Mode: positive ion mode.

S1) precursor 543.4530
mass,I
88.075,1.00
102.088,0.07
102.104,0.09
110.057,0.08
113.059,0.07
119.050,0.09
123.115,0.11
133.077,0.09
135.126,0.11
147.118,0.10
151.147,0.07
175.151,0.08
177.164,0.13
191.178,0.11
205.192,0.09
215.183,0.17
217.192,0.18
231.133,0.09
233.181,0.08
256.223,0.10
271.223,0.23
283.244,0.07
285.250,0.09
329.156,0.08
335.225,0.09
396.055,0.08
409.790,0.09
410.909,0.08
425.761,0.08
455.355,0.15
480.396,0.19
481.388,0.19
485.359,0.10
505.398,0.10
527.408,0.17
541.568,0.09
By mass alone: 102.104 C4H12N3+, 88.075 C4H10NO+. No confident formula. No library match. RT = 870 s

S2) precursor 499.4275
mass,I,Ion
95.085,0.04,
107.085,0.02,
109.101,0.07,C8H13+
123.119,0.04,
137.132,0.03,
143.107,0.02,
147.118,0.02,
149.131,0.02,
161.133,0.02,
167.106,0.05,C10H15O2+
181.123,0.05,C11H17O2+
189.164,0.08,
191.180,0.19,
192.184,0.02,
203.177,0.07,
205.195,0.02,
211.169,0.02,
217.195,0.20,C16H25+
223.169,0.05,C14H23O2+
231.210,0.04,C17H27+
233.190,0.02,
237.183,0.11,C15H25O2+
245.228,0.02,
249.186,0.02,
251.199,0.03,
313.288,0.03,
359.291,0.03,
371.291,0.03,
405.356,0.02,
423.360,0.05,C30H47O+ (C2H8N2O lost)
441.295,0.03,
441.372,1.00,C30H49O2+ (C2H6N2 lost)
441.434,0.03,
442.376,0.16,
463.415,0.03,
499.424,0.42,precursor
Best ion formula, uncertain: C32H55N2O2+. Another ion of the same compound would help confirm this. RT = 863 s

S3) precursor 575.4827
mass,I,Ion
95.086,0.13,C7H11+
107.085,0.08,C8H11+
109.101,0.18,C8H13+
111.115,0.05,C8H15+
121.101,0.11,
123.117,0.14,
135.116,0.11,
137.131,0.14,
147.114,0.04,
149.132,0.27,
151.147,0.06,C11H19+
161.132,0.09,C12H17+
163.147,0.42,
164.150,0.04,
165.160,0.05,
167.107,0.09,C10H15O2+
175.146,0.06,C13H19+
177.162,0.12,
187.147,0.05,C14H19+
189.162,0.31,
191.178,0.37,
192.182,0.06,
201.164,0.04,
203.179,0.81,
204.182,0.12,
205.194,0.16,C15H25+
217.193,0.21,C16H25+
219.210,0.13,C16H27+
247.240,0.16,C18H31+
261.256,0.09,C19H33+
271.243,0.04,C20H31+
299.274,0.08,C22H35+
409.382,1.00,C30H49+ (C10H14O2 lost)
410.386,0.34,
411.388,0.07,
575.478,0.45,precursor
Likely formula C40H62O2 ([M+H]+, ion C40H63O2+). RT = 868 s

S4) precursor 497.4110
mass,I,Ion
81.071,0.07,C6H9+
102.092,0.06,C5H12NO+
103.048,0.04,C3H7N2O2+
114.987,0.05,
115.023,0.06,
155.971,0.04,
175.152,0.07,
181.084,0.05,
187.150,0.05,C14H19+
189.161,0.06,
191.180,0.04,
203.176,0.05,
217.157,0.11,C15H21O+
217.198,0.04,
227.198,0.05,C14H27O2+
233.191,0.05,C16H25O+
236.139,0.07,
243.930,0.04,
281.221,0.04,C16H29N2O2+
311.270,0.05,
322.237,0.04,
325.246,0.06,
355.341,0.04,
381.308,0.05,
381.872,0.04,
388.749,0.05,
411.294,0.05,
421.348,0.05,C30H45O+ (C2H8N2O lost)
437.328,0.08,
439.355,1.00,C30H47O2+ (C2H6N2 lost)
440.353,0.11,C29H46NO2+ (C3H7N lost)
456.377,0.04,
461.393,0.06,C32H49N2+ (2 H2O lost)
478.423,0.04,
479.391,0.11,
497.408,0.55,precursor
Best ion formula, uncertain: C32H53N2O2+. Another ion of the same compound would help confirm this. RT = 858 s

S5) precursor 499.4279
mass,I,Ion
79.055,0.03,
109.101,0.17,C8H13+
121.100,0.05,
123.118,0.05,
135.114,0.04,
143.104,0.05,
149.134,0.03,
167.105,0.07,C10H15O2+
175.146,0.04,
177.164,0.10,
181.125,0.05,
191.143,0.04,
191.178,0.15,
193.161,0.05,
195.136,0.04,
203.179,0.09,
205.193,0.06,
211.169,0.08,C13H23O2+
217.195,0.16,C16H25+
223.166,0.03,
231.211,0.10,C17H27+
233.192,0.05,C16H25O+
237.184,0.07,C15H25O2+
251.201,0.03,
299.276,0.05,C22H35+
347.290,0.03,
421.378,0.06,C26H49N2O2+ (C6H6 lost)
423.363,0.07,C30H47O+ (C2H8N2O lost)
441.295,0.05,
441.371,1.00,C30H49O2+ (C2H6N2 lost)
441.432,0.04,
442.376,0.16,
463.413,0.12,
481.425,0.03,
497.386,0.09,
499.424,0.61,precursor
Best ion formula, uncertain: C32H55N2O2+. Another ion of the same compound would help confirm this. RT = 866 s

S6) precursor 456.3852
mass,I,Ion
95.085,0.04,C7H11+
109.101,0.05,C8H13+
121.100,0.03,
123.119,0.03,
133.103,0.03,
135.114,0.03,
137.131,0.04,
149.094,0.03,C10H13O+
149.132,0.05,
161.132,0.03,C12H17+
163.148,0.02,
167.107,0.05,C10H15O2+
177.165,0.04,
189.164,0.06,
191.180,0.23,
192.181,0.03,
201.166,0.03,C15H21+
203.179,0.09,
205.196,0.04,C15H25+
217.196,0.08,C16H25+
231.176,0.03,C16H23O+
231.210,0.03,C17H27+
233.192,0.03,C16H25O+
237.185,0.05,C15H25O2+
249.184,0.03,C16H25O2+
251.204,0.04,
421.348,0.32,C30H45O+ (H2O + NH3 lost)
422.349,0.12,
423.355,0.05,
437.373,0.04,
439.357,0.51,C30H47O2+ (NH3 lost)
439.418,0.03,
440.364,0.16,
441.374,0.39,
442.377,0.05,
456.383,1.00,precursor
Best ion formula, uncertain: C30H50NO2+. RT = 858 s

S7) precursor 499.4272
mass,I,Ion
81.071,0.02,
95.086,0.04,C7H11+
109.100,0.07,C8H13+
119.086,0.02,
121.100,0.04,
123.116,0.04,
135.119,0.03,
137.132,0.02,
143.107,0.03,
147.114,0.02,
149.134,0.04,
153.088,0.02,
163.148,0.02,
167.109,0.05,
181.120,0.05,C11H17O2+
189.162,0.08,
191.180,0.19,
192.184,0.02,
193.157,0.03,
195.138,0.03,
203.179,0.11,
205.195,0.03,
217.195,0.12,C16H25+
223.168,0.05,C14H23O2+
231.209,0.08,
237.185,0.12,C15H25O2+
249.185,0.04,
251.200,0.07,C16H27O2+
299.268,0.03,
371.293,0.02,
385.310,0.02,
441.309,0.02,
441.372,1.00,C30H49O2+ (C2H6N2 lost)
442.377,0.20,
463.417,0.03,
499.425,0.48,precursor
Best ion formula, uncertain: C32H55N2O2+. Another ion of the same compound would help confirm this. RT = 864 s

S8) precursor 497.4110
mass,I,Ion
88.076,0.07,C4H10NO+
103.038,0.04,
107.083,0.07,C3H11N2O2+
119.079,0.04,
135.116,0.05,
165.090,0.04,C10H13O2+
191.184,0.07,
199.158,0.05,
203.056,0.06,
236.130,0.06,
251.197,0.08,C16H27O2+
255.226,0.05,
271.232,0.05,
355.258,0.07,
367.334,0.04,
389.320,0.05,C29H41+ (C3H12N2O2 lost)
425.320,0.05,C27H41N2O2+ (C5H12 lost)
435.353,0.06,
436.345,0.07,
437.171,0.05,
437.333,0.06,
439.356,0.54,C30H47O2+ (C2H6N2 lost)
439.392,0.18,C31H51O+ (CH2N2O lost)
440.358,0.17,
441.380,0.06,C29H49N2O+ (C3H4O lost)
456.351,0.05,
463.429,0.05,
465.368,0.06,
465.424,0.05,
479.348,0.04,
479.381,0.08,
481.362,0.04,
495.274,0.05,
495.349,0.12,
495.380,0.06,
497.407,1.00,precursor
Best ion formula, uncertain: C32H53N2O2+. Another ion of the same compound would help confirm this. RT = 857 s

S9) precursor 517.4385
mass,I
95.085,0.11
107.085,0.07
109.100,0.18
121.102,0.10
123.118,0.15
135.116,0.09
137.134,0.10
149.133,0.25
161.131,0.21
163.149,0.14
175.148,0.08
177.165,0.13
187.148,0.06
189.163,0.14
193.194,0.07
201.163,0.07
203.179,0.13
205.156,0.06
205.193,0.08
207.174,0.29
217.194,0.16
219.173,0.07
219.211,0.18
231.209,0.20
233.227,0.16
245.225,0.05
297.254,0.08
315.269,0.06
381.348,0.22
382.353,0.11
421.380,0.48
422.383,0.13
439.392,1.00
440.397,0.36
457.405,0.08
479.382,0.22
Precursor loses C6H6 to 439.392. Candidate ion formulas, none certain: C37H57O+, score 0.49; C32H57N2O3+, score 0.15; C35H58NaO+, score 0.11. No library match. RT = 866 s

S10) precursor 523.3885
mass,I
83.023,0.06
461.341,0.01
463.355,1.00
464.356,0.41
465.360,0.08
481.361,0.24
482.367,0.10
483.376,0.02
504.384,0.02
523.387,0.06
By mass alone: 83.023 C3H3N2O+. Candidate ion formulas, none certain: C33H51N2O3+, score 0.33. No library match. RT = 863 s

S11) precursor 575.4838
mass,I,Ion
93.069,0.04,
95.086,0.11,C7H11+
107.085,0.05,C8H11+
109.101,0.13,C8H13+
111.116,0.04,
121.103,0.08,
123.116,0.11,
135.116,0.18,
137.131,0.11,
149.132,0.30,
150.135,0.04,
151.148,0.06,C11H19+
161.132,0.06,C12H17+
163.148,0.38,
164.150,0.04,
165.162,0.04,C12H21+
167.105,0.08,C10H15O2+
175.145,0.08,
177.164,0.11,
189.162,0.27,
190.167,0.04,
191.179,0.33,
192.181,0.07,
203.179,0.75,
204.182,0.15,
205.194,0.20,C15H25+
217.194,0.28,C16H25+
218.196,0.04,
219.211,0.14,C16H27+
247.241,0.15,C18H31+
261.259,0.07,C19H33+
299.271,0.07,C22H35+
409.381,1.00,C30H49+ (C10H14O2 lost)
410.384,0.30,
411.383,0.05,
575.479,0.45,precursor
Likely formula C40H62O2 ([M+H]+, ion C40H63O2+). RT = 870 s

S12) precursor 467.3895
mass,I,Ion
95.086,0.06,C7H11+
109.101,0.15,C8H13+
123.115,0.18,
137.132,0.05,
151.148,0.06,C11H19+
163.148,0.05,
173.132,0.06,C13H17+
179.178,0.08,C13H23+
189.162,0.30,
191.179,0.08,
203.142,0.05,C14H19O+
203.176,0.06,
205.194,0.12,C15H25+
215.177,0.14,C16H23+
217.196,0.08,C16H25+
229.160,0.13,C16H21O+
229.195,0.43,C17H25+
230.196,0.09,
233.189,0.05,C16H25O+
241.195,0.22,C18H25+
242.199,0.05,
257.228,0.05,C19H29+
283.241,0.10,C21H31+ (C11H20O2 lost)
289.215,0.38,C19H29O2+ (C13H22 lost)
290.216,0.07,
301.214,0.35,C20H29O2+ (C12H22 lost)
302.221,0.08,
315.231,0.06,C21H31O2+ (C11H20 lost)
325.291,0.05,C24H37+ (C8H14O2 lost)
407.365,0.27,C30H47+ (C2H4O2 lost)
408.367,0.10,
419.328,0.18,C30H43O+ (C2H8O lost)
437.341,0.25,C30H45O2+ (C2H6 lost)
438.343,0.06,
455.351,0.12,
467.384,1.00,precursor
Likely formula C32H52O3 ([M+H-H2O]+, ion C32H51O2+). Class: Prenol lipids. This scan alone may not settle the call. RT = 870 s

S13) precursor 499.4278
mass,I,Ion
81.072,0.02,
95.085,0.03,
97.103,0.02,
107.088,0.02,
109.104,0.05,
121.100,0.04,
123.117,0.05,
137.134,0.02,
143.108,0.03,
163.146,0.04,
167.104,0.04,
175.149,0.02,
181.123,0.04,
189.161,0.04,
191.177,0.16,
193.162,0.03,
195.138,0.04,
203.181,0.09,
205.194,0.05,C15H25+
211.168,0.04,C13H23O2+
217.195,0.14,C16H25+
223.171,0.05,C14H23O2+
231.212,0.10,C17H27+
237.184,0.12,C15H25O2+
251.201,0.07,C16H27O2+
299.277,0.04,
313.286,0.04,
359.287,0.02,
407.369,0.02,
423.361,0.05,C30H47O+ (C2H8N2O lost)
441.288,0.03,
441.371,1.00,C30H49O2+ (C2H6N2 lost)
441.437,0.03,
442.373,0.15,
467.379,0.02,
499.424,0.39,precursor
Best ion formula, uncertain: C32H55N2O2+. Another ion of the same compound would help confirm this. RT = 865 s

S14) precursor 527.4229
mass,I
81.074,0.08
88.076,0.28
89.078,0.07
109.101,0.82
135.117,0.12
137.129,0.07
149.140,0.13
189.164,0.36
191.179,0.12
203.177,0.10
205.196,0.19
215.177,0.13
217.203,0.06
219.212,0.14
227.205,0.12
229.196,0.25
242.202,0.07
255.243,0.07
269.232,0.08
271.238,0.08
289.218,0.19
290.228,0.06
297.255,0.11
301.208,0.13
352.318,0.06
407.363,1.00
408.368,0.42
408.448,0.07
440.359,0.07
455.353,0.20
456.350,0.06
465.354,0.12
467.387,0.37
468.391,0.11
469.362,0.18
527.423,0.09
By mass alone: 88.076 C4H10NO+. Candidate ion formulas, none certain: C33H55N2O3+, score 0.09. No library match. RT = 870 s

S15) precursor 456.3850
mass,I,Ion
95.084,0.05,C7H11+
109.101,0.09,C8H13+
121.101,0.10,
123.118,0.09,
133.103,0.04,
135.118,0.05,
137.136,0.04,
149.134,0.06,
163.152,0.04,
167.105,0.13,C10H15O2+
175.150,0.04,
177.165,0.07,
181.124,0.08,
189.164,0.13,
191.179,0.36,
195.136,0.05,C12H19O2+
203.180,0.17,
205.194,0.06,C15H25+
217.196,0.24,C16H25+
223.169,0.08,C14H23O2+
231.171,0.05,C16H23O+
231.211,0.05,C17H27+
233.194,0.04,
235.171,0.04,C15H23O2+
237.184,0.15,C15H25O2+
245.229,0.04,C18H29+
251.200,0.05,C16H27O2+
271.242,0.05,C20H31+ (C10H19NO2 lost)
421.347,0.29,C30H45O+ (H2O + NH3 lost)
422.351,0.05,
423.361,0.09,
439.355,0.33,C30H47O2+ (NH3 lost)
440.358,0.09,
441.374,1.00,
442.379,0.20,
456.384,0.71,precursor
Best ion formula, uncertain: C30H50NO2+. RT = 860 s

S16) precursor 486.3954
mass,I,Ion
95.085,0.04,
109.101,0.03,
121.100,0.03,
135.117,0.03,
147.116,0.06,C11H15+
149.133,0.04,
189.163,0.53,
190.167,0.08,
191.179,0.11,
201.162,0.04,
203.143,0.09,C14H19O+
203.179,0.07,
205.193,0.16,C15H25+
206.198,0.03,
215.144,0.03,
215.179,0.03,
217.194,0.10,C16H25+
229.158,0.25,C16H21O+
229.191,0.02,
230.161,0.06,
233.153,0.05,C15H21O2+
233.189,0.13,C16H25O+
247.169,0.02,
273.183,0.08,C18H25O2+
419.330,0.30,C30H43O+ (CH9NO2 lost)
420.332,0.09,
437.341,0.72,C30H45O2+ (CH7NO lost)
438.343,0.20,
439.348,0.04,
455.351,0.64,C30H47O3+ (CH5N lost)
456.353,0.19,
457.357,0.03,
469.367,1.00,C31H49O3+ (NH3 lost)
470.370,0.40,
471.372,0.06,
486.393,0.04,precursor
Best ion formula, uncertain: C31H52NO3+. Another ion of the same compound would help confirm this. RT = 869 s

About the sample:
Sample origin: Euphorbia platyclada
Acquired on: Maxis II q-TOF
Study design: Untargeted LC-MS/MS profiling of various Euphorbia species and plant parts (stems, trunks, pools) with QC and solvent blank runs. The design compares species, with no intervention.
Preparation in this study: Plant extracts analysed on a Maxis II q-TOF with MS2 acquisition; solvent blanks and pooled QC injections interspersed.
Sample: material: stem
Data set: Various plant parts
